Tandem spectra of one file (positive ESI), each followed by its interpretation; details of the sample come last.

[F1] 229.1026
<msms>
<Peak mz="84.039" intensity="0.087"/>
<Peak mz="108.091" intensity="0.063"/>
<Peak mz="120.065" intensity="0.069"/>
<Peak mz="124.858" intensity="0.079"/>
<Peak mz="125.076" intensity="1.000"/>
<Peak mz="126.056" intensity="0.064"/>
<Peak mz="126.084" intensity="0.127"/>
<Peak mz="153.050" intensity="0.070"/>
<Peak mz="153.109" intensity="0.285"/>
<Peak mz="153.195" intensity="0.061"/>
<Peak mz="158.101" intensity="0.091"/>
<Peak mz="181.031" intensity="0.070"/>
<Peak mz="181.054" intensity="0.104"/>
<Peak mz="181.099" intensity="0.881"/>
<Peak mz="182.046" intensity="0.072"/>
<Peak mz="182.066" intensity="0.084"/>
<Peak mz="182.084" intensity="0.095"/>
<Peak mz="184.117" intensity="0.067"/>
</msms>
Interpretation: Losses from the precursor: CH4S to 181.099. Low-mass fragments fit 120.065 C4H10NO3+. Formula: undetermined. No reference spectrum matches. tR 130 s.

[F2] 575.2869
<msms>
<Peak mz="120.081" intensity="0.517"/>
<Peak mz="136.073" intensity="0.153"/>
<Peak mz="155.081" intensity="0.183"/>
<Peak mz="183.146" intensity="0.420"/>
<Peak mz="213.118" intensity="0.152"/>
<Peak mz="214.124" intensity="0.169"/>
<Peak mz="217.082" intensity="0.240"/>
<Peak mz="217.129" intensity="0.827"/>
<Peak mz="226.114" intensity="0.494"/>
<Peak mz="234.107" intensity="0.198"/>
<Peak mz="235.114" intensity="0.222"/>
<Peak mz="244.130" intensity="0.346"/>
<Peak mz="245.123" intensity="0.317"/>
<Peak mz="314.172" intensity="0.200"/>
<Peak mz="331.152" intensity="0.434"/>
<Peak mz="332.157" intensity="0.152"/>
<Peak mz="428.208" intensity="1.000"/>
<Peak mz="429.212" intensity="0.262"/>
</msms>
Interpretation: Tentative composition C27H39N6O8+. A better scan would help confirm this. (p = 0.71). tR 196 s.
Ranked candidates for C27H38N6O8 [M+H]+: NC(=O)CCC(NC(=O)C1CCCN1C(=O)C1CCCN1C(=O)C(N)Cc1ccccc1)C(=O)NC(CO)C(=O)O (0.11); something else (0.89)
Fragment ions: 245.123 C9H17N4O4+; 234.107 C8H16N3O5+; 226.114 C5H16N5O5+; 217.129 C8H17N4O3+; 213.118 C5H17N4O5+; 155.081 C7H11N2O2+; 120.081 C8H10N+

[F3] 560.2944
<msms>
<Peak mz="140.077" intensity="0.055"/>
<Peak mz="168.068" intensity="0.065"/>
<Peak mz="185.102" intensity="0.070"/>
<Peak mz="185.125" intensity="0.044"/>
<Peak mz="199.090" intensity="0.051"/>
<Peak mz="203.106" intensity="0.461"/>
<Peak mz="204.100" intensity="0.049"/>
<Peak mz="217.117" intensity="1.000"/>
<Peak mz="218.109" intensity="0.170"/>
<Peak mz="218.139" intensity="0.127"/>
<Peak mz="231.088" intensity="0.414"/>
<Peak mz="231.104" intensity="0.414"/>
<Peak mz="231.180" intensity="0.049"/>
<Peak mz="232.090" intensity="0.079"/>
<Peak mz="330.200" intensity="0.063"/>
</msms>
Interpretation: C24H42N5O10+; most likely C24H41N5O10 as [M+H]+. No structure assigned. Likely class: Polypeptides. A better scan would help confirm this. (p = 0.92). tR 164 s.
Ranked candidates for C24H41N5O10 [M+H]+: CCC(C)C(NC(=O)C(CCC(=O)O)NC(=O)C(N)C(C)O)C(=O)N1CCCC1C(=O)NC(C(=O)O)C(C)O (in silico) (0.11); CC(C)CC(NC(=O)C(CCC(=O)O)NC(=O)C(N)C(C)O)C(=O)N1CCCC1C(=O)NC(C(=O)O)C(C)O (in silico) (0.07); something else (0.82)
Fragment ions: 330.200 C15H28N3O5+; 231.180 C10H23N4O2+; 217.117 C9H17N2O4+; 204.100 C12H14NO2+; 203.106 C13H15O2+; 199.090 C5H15N2O6+; 185.102 C7H13N4O2+

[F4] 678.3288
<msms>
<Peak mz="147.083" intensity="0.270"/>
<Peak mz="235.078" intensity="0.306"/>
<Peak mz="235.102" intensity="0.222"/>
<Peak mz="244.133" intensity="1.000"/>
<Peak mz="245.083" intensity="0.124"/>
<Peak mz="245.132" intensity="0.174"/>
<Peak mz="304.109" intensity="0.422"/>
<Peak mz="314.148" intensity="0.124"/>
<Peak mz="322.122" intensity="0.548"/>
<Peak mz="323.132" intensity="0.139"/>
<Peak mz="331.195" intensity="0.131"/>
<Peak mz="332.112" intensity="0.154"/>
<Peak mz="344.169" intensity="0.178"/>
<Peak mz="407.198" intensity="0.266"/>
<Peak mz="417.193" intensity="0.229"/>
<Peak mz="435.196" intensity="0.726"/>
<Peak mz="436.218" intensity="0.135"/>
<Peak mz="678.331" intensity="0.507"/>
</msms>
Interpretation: Tentative formulas, best first: C38H48NO10+ (95% of fragment height). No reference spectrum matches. tR 119 s.

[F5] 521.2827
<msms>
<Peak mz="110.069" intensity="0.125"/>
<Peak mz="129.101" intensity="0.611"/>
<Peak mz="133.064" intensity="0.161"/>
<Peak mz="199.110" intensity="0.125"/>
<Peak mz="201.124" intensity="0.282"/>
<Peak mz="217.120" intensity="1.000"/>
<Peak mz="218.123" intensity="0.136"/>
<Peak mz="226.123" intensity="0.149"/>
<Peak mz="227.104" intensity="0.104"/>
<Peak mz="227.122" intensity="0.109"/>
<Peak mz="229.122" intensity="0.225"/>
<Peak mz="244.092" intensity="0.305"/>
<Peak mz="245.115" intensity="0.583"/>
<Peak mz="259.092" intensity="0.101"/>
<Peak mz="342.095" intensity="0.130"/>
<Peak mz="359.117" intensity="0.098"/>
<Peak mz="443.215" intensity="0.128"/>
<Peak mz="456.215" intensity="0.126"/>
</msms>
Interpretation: Formula: undetermined. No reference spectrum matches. tR 174 s.

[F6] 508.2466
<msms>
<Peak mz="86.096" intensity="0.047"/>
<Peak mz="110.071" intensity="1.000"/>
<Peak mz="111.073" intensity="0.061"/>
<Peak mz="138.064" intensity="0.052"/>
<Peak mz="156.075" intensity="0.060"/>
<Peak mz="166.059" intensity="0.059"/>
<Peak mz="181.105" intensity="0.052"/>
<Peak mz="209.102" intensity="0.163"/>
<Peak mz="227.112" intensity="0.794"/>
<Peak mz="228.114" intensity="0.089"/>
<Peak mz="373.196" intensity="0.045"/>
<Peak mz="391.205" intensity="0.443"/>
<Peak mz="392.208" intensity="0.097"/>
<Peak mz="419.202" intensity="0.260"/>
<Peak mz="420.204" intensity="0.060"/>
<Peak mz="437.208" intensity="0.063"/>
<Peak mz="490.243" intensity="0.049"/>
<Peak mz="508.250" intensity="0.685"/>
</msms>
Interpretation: C22H34N7O7+; most likely C22H33N7O7 as [M+H]+. No structure assigned. Likely class: Polypeptides. (p = 0.88). tR 137 s.
Ranked candidates for C22H33N7O7 [M+H]+: CC(C)CC(NC(=O)CNC(=O)C1CCC(=O)N1)C(=O)NC(Cc1cnc[nH]1)C(=O)NC(C)C(=O)O (in silico) (0.12); CCC(C)C(NC(=O)CNC(=O)C1CCC(=O)N1)C(=O)NC(Cc1cnc[nH]1)C(=O)NC(C)C(=O)O (in silico) (0.07); something else (0.81)
Fragment ions: 508.250 C22H34N7O7+ (precursor); 437.208 C19H29N6O6+; 419.202 C19H27N6O5+; 391.205 C18H27N6O4+; 110.071 C5H8N3+; 86.096 C5H12N+

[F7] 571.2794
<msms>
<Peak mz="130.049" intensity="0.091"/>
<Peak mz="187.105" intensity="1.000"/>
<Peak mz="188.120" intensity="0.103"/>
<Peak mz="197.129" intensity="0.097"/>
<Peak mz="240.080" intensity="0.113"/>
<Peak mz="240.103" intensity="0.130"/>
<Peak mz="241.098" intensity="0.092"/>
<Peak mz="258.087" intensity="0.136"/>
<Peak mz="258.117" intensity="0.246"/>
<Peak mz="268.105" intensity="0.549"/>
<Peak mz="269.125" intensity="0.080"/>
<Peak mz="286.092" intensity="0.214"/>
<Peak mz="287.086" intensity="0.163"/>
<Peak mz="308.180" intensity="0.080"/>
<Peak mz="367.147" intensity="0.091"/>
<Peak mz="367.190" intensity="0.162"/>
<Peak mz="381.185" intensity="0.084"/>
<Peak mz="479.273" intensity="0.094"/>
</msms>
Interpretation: Low-mass fragments fit 130.049 C5H8NO3+. Formula: undetermined. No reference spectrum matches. tR 120 s.

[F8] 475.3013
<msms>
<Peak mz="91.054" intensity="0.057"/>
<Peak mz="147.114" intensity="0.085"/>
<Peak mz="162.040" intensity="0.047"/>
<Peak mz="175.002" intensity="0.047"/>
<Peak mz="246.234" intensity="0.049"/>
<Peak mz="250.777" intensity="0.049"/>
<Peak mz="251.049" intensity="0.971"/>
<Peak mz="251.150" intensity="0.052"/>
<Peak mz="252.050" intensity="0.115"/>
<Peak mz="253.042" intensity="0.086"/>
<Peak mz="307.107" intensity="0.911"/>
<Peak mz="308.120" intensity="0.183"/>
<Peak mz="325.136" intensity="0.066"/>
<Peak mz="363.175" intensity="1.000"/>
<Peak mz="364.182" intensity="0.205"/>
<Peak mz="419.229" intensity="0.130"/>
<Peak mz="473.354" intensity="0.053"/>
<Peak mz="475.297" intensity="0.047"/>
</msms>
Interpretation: C28H44O4P+; most likely C28H43O4P as [M+H]+. No structure assigned. tR 404 s.

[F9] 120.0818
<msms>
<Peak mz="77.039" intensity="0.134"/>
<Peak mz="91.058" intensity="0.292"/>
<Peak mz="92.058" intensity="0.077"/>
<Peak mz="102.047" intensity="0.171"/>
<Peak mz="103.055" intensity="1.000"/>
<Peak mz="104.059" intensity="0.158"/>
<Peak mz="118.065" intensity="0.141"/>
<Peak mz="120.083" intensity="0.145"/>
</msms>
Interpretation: Tentative composition C8H10N+. A better scan would help confirm this. tR 32 s.

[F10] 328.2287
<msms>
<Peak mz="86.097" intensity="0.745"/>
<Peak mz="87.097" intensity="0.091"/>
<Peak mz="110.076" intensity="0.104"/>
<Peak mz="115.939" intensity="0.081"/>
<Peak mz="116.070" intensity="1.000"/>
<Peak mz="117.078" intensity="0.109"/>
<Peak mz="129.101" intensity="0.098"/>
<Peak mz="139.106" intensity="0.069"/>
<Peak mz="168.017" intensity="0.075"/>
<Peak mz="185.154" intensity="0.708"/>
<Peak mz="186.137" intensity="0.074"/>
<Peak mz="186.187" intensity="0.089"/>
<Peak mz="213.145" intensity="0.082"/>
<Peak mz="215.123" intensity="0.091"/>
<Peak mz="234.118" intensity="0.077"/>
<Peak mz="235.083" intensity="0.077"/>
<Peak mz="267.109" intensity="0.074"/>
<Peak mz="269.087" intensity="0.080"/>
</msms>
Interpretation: Low-mass fragments fit 116.070 C5H10NO2+, 86.097 C5H12N+. Often a marker: 86.097 (leucine or isoleucine immonium); isomers are possible. Formula: undetermined. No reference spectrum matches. tR 130 s.

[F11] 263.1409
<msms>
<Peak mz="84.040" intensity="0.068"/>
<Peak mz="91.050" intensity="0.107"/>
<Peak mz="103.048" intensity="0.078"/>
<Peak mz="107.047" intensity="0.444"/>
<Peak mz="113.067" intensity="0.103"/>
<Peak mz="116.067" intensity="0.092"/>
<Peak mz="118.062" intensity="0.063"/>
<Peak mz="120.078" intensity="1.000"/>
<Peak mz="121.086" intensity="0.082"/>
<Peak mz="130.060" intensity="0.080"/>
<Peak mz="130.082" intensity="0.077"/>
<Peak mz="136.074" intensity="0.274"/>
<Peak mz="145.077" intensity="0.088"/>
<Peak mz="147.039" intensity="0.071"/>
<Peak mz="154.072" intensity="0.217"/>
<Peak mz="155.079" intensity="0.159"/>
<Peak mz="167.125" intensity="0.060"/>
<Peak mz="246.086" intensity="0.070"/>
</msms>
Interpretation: C14H19N2O3+; most likely C14H18N2O3 as [M+H]+. No structure assigned. A better scan would help confirm this. (p = 0.85). tR 125 s.
Fragment ions: 136.074 C8H10NO+; 121.086 C5H13O3+; 91.050 C2H7N2O2+

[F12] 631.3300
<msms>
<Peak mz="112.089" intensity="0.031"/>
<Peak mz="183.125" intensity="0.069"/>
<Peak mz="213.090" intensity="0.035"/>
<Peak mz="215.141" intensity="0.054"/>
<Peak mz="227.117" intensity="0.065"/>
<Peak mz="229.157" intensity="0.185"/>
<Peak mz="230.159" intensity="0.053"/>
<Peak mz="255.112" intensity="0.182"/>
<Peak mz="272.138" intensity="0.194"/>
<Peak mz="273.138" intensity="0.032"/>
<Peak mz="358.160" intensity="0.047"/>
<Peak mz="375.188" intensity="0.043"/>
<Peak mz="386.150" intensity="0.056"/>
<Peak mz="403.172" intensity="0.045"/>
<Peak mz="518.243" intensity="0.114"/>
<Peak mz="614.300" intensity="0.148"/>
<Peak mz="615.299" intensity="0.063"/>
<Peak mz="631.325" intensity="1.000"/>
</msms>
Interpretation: Tentative composition C30H44N7O8+. What was isolated is the M+1 isotope of that ion. (p = 0.72). tR 178 s.

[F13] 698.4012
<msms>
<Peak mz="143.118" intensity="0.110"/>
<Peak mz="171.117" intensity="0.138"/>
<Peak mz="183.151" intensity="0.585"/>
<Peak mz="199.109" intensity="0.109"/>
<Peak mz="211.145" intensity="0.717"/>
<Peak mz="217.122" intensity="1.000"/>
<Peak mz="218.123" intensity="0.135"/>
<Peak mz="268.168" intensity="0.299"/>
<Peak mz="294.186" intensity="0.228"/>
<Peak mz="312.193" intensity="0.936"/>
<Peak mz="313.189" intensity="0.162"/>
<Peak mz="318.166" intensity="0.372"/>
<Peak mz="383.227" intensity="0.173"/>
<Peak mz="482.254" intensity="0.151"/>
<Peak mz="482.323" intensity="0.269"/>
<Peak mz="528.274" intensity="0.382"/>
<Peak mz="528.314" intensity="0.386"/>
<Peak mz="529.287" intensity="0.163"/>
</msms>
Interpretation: Tentative composition C32H56N7O10+. A better scan would help confirm this. (p = 0.58). tR 190 s.
Fragment ions: 482.254 C17H36N7O9+; 313.189 C19H25N2O2+; 268.168 C18H22NO+; 217.122 C14H17O2+; 171.117 C13H15+; 143.118 C7H15N2O+

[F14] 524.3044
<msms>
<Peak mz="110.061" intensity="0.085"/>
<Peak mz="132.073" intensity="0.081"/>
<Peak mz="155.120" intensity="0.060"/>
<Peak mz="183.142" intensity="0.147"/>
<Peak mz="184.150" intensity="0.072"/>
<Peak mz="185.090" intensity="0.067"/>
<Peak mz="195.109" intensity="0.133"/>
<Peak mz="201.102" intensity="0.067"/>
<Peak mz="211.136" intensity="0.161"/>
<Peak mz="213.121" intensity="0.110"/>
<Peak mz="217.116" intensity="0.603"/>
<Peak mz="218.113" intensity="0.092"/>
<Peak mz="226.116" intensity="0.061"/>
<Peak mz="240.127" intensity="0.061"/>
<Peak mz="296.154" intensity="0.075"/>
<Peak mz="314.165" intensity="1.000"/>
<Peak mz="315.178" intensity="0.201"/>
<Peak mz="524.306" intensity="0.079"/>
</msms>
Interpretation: C25H42N5O7+; most likely C25H41N5O7 as [M+H]+. No structure assigned. Likely class: Polypeptides. A better scan would help confirm this. (p = 0.92). tR 162 s.
Ranked candidates for C25H41N5O7 [M+H]+: CCC(C)C(NC(=O)C1CCCN1)C(=O)N1CCCC1C(=O)N1CCCC1C(=O)NC(C(=O)O)C(C)O (in silico) (0.11); something else (0.89)
Fragment ions: 524.306 C25H42N5O7+ (precursor); 314.165 C9H24N5O7+; 296.154 C9H22N5O6+; 240.127 C6H18N5O5+; 226.116 C10H16N3O3+; 218.113 C8H16N3O4+; 201.102 C12H13N2O+; 195.109 C5H15N4O4+

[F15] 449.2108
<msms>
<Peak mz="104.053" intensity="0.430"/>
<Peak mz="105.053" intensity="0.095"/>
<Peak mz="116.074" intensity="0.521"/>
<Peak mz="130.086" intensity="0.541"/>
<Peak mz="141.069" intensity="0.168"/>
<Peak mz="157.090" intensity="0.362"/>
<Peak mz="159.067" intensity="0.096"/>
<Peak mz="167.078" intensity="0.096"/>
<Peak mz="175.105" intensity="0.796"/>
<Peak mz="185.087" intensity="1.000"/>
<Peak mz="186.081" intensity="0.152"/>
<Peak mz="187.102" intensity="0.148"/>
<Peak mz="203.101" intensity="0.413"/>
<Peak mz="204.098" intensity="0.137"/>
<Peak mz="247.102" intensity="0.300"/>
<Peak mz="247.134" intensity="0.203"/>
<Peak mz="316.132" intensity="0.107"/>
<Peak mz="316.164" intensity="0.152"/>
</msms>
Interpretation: Low-mass fragments fit 141.069 C11H9+, 105.053 C4H9O3+. Formula: undetermined. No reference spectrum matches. tR 114 s.

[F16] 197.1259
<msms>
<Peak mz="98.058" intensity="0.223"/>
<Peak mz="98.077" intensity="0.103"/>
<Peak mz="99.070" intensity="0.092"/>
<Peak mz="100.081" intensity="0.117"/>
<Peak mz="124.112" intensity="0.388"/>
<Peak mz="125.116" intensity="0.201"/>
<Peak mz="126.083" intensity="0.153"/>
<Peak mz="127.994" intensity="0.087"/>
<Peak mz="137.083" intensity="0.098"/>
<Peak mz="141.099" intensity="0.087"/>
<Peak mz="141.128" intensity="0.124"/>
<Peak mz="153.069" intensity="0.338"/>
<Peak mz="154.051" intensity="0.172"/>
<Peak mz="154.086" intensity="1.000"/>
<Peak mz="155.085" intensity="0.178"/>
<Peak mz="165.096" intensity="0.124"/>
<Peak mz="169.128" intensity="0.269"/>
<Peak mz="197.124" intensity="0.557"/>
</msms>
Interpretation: Tentative composition C5H17N4O4+. Possibly formed in the source. Much of the strong signal is not assigned to this ion. tR 101 s.

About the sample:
Sample origin: Staphylococcus aureus
MS platform: impact
Sample metadata: strain: D712; time: 1.50 h; method: positive polarity, MS2; medium: RPMI + 10% LB
Dataset: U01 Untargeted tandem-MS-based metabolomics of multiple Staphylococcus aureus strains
